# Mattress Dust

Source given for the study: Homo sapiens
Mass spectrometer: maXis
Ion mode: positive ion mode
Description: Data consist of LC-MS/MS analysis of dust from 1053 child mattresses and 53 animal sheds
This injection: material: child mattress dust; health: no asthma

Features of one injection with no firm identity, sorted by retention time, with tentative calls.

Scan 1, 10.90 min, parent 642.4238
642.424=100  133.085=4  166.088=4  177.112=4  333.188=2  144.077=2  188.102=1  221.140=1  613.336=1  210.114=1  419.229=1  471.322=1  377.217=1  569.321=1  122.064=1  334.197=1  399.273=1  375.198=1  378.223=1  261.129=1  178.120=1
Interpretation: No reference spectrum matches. Candidate ion formulas, none certain: C34H60NO10+ 0.13.

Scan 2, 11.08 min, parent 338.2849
338.285=100(C24H36N+ precursor)  134.097=35(C9H12N+)  266.189=9(C19H24N+ (piece *C(C)(C)c1ccc(Nc2ccc(C(C)(C)C)cc2)cc1))  267.199=6  135.099=5
Interpretation: [M+H]+ of C24H35N, probably CC(C)(C)CC(C)(C)c1ccc(Nc2ccc(C(C)(C)C)cc2)cc1.
Possible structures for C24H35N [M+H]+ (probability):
  CC(C)(C)CC(C)(C)c1ccc(Nc2ccc(C(C)(C)C)cc2)cc1: 75%
  other: 25%

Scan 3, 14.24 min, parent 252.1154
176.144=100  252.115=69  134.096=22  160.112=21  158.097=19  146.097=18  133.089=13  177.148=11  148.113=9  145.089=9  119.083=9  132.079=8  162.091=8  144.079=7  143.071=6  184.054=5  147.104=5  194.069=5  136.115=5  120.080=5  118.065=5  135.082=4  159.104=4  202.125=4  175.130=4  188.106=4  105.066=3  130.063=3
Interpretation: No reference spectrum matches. Candidate ion formulas, none certain: C12H18N3OS+ 0.25; C14H19ClNO+ 0.16.

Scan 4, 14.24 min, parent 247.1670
124.087=100(C6H10N3+)  148.087=28(C8H10N3+)  165.114=15(C8H13N4+)  107.060=8(C6H7N2+)  125.090=8  149.090=3
Interpretation: Tentative composition C12H19N6+.
